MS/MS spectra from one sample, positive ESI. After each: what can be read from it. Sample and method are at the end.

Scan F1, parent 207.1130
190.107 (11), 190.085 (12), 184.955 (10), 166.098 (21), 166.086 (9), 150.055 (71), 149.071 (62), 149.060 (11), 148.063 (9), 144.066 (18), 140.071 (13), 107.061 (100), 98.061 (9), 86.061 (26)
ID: Ion C11H15N2O2+, likely [M+H]+ of C11H14N2O2; structure open. Estimated probability 0.82. Retention 183 s.

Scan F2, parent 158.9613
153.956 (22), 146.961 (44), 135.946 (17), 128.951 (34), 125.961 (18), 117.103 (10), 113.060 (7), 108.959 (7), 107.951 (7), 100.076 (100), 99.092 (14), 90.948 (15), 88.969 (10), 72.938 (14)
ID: Likely inorganic or metal-containing ion. This scan alone may not settle the call. Estimated probability 0.78. Retention 184 s.

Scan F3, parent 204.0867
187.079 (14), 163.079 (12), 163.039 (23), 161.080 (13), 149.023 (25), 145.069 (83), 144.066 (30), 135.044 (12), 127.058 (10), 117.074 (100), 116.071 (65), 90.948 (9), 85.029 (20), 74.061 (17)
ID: Precursor loses C2H4O2 to 144.066. Best ion formula, uncertain: C8H14NO5+. Retention 183 s.

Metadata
Organism: Streptomyces scabiei
Mass spectrometer: Q Exactive
Medium: modified MYM agar
Genotype: wild type
Strain: 87.22
Extract: ethyl acetate
Project: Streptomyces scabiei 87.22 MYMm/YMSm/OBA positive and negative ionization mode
